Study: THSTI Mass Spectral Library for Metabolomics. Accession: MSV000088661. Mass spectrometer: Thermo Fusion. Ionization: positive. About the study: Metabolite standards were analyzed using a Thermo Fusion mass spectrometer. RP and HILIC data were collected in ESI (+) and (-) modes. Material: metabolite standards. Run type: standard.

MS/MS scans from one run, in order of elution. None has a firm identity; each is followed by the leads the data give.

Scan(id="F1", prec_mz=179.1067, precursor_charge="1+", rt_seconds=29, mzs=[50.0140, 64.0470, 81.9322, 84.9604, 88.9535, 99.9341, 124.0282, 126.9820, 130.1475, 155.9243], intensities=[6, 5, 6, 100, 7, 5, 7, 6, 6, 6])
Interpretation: Ion C11H15O2+, likely [M+H]+ of C11H14O2; structure open. Some main peaks are unassigned, so the spectrum may be mixed.

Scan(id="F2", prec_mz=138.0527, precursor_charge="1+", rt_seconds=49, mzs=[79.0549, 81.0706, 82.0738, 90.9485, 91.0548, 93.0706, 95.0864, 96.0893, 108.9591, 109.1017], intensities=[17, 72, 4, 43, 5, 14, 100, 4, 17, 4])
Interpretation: Not annotated.

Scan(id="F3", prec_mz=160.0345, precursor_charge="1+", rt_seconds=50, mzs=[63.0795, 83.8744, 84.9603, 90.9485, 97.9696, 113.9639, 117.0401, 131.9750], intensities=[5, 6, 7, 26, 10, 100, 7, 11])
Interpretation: Reads as inorganic or metal-containing ion. (p = 0.65)

Scan(id="F4", prec_mz=255.1087, precursor_charge="1+", rt_seconds=53, mzs=[107.1068, 110.0721, 112.9181, 142.9335, 156.0777, 156.8986, 169.9336, 175.9437, 211.9699, 243.1545], intensities=[6, 100, 6, 6, 12, 7, 9, 6, 6, 6], ann=["", "C5H8N3+", "", "", "C6H10N3O2+ loss of C4H5NO2", "", "", "", "", ""])
Interpretation: Tentative composition C10H15N4O4+. (p = 0.73).
Possible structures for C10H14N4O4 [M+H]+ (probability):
1-(2,3-dihydroxypropyl)-3,7-dimethylpurine-2,6-dione, Cn1cnc2c1c(=O)n(CC(O)CO)c(=O)n2C (7%)
NC(=O)CCC(=O)NC(Cc1cnc[nH]1)C(=O)O (6%)
CC(=O)NCC(=O)NC(Cc1cnc[nH]1)C(=O)O (in silico) (4%)
not listed (83%)

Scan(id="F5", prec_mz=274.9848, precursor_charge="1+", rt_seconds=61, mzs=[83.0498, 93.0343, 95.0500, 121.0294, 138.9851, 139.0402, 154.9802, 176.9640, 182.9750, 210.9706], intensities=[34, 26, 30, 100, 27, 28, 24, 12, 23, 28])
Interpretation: Not annotated.

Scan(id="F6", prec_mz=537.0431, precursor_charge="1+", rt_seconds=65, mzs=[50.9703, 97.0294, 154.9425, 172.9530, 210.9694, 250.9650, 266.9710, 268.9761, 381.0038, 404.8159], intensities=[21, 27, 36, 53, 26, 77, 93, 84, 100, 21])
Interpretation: Reads as inorganic or metal-containing ion. (p = 0.65)

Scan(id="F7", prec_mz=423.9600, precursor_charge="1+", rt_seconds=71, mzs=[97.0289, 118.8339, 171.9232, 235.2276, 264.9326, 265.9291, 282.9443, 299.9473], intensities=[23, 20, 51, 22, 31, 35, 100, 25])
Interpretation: Reads as inorganic or metal-containing ion. (p = 0.65)

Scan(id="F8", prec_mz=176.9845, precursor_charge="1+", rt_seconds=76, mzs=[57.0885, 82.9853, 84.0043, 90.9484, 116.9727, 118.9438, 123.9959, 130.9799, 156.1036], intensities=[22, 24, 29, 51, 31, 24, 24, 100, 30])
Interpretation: Reads as inorganic or metal-containing ion. (p = 0.65)

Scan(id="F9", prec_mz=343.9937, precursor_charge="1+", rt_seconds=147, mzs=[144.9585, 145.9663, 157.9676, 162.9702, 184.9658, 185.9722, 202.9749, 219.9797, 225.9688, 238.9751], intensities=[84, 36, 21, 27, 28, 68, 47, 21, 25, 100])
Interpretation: Reads as inorganic or metal-containing ion. (p = 0.80)

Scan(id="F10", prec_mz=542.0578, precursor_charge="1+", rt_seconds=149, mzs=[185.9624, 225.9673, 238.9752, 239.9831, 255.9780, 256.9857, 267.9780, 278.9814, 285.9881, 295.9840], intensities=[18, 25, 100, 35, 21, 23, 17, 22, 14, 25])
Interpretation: Reads as inorganic or metal-containing ion. (p = 0.80)

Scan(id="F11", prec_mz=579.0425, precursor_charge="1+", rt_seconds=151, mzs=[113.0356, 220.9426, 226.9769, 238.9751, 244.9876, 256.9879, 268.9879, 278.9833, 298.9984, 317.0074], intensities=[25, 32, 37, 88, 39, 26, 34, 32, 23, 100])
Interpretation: Reads as inorganic or metal-containing ion. (p = 0.65)

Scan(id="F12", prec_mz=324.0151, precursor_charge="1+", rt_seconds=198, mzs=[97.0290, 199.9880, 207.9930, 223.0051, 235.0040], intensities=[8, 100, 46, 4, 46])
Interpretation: Formula candidates: C10H12Cl2N3O5+ 0.20.

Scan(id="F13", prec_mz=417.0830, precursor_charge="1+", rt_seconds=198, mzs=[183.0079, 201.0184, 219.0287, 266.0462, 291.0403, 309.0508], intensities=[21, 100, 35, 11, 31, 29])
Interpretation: Formula candidates: C21H13N4O6+ 0.52. Under C21H13N4O6+: peaks explained: 309.0508 C16H9N2O5+, 266.0462 C15H8NO4+, 219.0287 C11H7O5+.

Scan(id="F14", prec_mz=123.0554, precursor_charge="1+", rt_seconds=248, mzs=[80.0502, 95.0500, 96.0453, 105.0457, 123.0555], intensities=[100, 50, 41, 7, 69], ann=["C5H6N+ loss of HNCO", "", "C5H6NO+ loss of HCN", "C6H5N2+ loss of H2O", "C6H7N2O+ (precursor)"])
Interpretation: [M+H]+ of C6H6N2O, probably Nicotinamide, NC(=O)c1cccnc1. (p = 0.80).
Possible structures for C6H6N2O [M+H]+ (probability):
Nicotinamide, NC(=O)c1cccnc1 (80%)
not listed (20%)

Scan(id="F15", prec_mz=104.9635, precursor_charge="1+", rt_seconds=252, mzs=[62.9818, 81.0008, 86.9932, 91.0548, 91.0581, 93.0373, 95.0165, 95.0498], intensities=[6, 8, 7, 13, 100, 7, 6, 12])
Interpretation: Unassigned.

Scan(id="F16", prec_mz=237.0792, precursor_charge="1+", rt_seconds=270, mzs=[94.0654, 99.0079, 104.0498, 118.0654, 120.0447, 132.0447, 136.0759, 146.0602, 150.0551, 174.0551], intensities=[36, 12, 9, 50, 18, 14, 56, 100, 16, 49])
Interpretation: Formula candidates: C12H14ClN2O+ 0.65. If right, neutral C12H13ClN2O, [M+H]+. Under C12H14ClN2O+: fragments: 146.0602 C9H8NO+, 136.0759 C8H10NO+, 132.0447 C8H6NO+, 120.0447 C7H6NO+, 118.0654 C8H8N+, 104.0498 C7H6N+, 94.0654 C6H8N+.

Scan(id="F17", prec_mz=123.0554, precursor_charge="1+", rt_seconds=295, mzs=[66.0327, 80.0502, 91.9596, 95.0495, 96.0452, 105.0455, 114.0704, 123.0556], intensities=[5, 100, 5, 41, 53, 8, 5, 69], ann=["", "C5H6N+ loss of HNCO", "", "", "C5H6NO+ loss of HCN", "C6H5N2+ loss of H2O", "", "C6H7N2O+ (precursor)"])
Interpretation: [M+H]+ of C6H6N2O, probably Nicotinamide, NC(=O)c1cccnc1. (p = 0.80).
Possible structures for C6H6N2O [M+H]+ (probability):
Nicotinamide, NC(=O)c1cccnc1 (80%)
not listed (20%)

Scan(id="F18", prec_mz=123.0554, precursor_charge="1+", rt_seconds=318, mzs=[53.0126, 53.9455, 80.0502, 95.0496, 96.0452, 105.0456, 117.0423, 119.0053, 123.0564], intensities=[6, 6, 100, 44, 28, 9, 5, 6, 69], ann=["C2HN2+ loss of C4H6O", "", "C5H6N+ loss of HNCO", "", "C5H6NO+ loss of HCN", "C6H5N2+ loss of H2O", "", "", "C6H7N2O+ (precursor)"])
Interpretation: [M+H]+ of C6H6N2O, probably Nicotinamide, NC(=O)c1cccnc1. (p = 0.79).
Possible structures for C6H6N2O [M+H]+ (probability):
Nicotinamide, NC(=O)c1cccnc1 (79%)
not listed (21%)

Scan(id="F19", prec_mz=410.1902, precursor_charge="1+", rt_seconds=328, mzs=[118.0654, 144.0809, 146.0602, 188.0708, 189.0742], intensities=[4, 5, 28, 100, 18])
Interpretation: Formula candidates: C17H29N3NaO7+ 0.16.

Scan(id="F20", prec_mz=123.0554, precursor_charge="1+", rt_seconds=386, mzs=[60.9121, 67.0229, 80.0498, 95.0501, 96.0452, 123.0556], intensities=[6, 7, 100, 29, 37, 58], ann=["", "", "C5H6N+ loss of HNCO", "", "C5H6NO+ loss of HCN", "C6H7N2O+ (precursor)"])
Interpretation: Tentatively Nicotinamide, NC(=O)c1cccnc1 (C6H6N2O, [M+H]+). (p = 0.56).
Possible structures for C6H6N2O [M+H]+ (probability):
Nicotinamide, NC(=O)c1cccnc1 (56%)
Isonicotinamide, NC(=O)c1ccncc1 (16%)
not listed (28%)

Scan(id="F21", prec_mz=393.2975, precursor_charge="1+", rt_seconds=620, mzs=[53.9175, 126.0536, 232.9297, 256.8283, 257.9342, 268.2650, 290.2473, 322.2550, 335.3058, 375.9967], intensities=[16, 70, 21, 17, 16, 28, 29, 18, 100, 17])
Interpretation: No confident match or formula.

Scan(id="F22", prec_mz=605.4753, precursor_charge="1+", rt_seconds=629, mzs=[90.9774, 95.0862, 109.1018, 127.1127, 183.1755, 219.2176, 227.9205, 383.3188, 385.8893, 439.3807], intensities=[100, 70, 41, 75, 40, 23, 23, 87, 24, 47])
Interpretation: Unknown.

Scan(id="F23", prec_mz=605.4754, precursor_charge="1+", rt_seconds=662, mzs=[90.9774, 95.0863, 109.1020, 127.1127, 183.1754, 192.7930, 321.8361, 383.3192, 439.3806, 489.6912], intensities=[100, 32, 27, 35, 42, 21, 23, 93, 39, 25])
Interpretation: Tentative composition C35H66NaO6+. A better scan would help confirm this.

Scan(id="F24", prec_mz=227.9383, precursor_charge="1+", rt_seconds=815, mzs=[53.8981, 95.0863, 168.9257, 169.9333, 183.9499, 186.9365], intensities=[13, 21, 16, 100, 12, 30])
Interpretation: Reads as inorganic or metal-containing ion. (p = 0.80)

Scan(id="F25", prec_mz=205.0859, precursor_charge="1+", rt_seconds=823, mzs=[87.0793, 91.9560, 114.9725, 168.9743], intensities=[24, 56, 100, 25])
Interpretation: Tentative composition C12H13O3+. Some main peaks are unassigned, so the spectrum may be mixed.
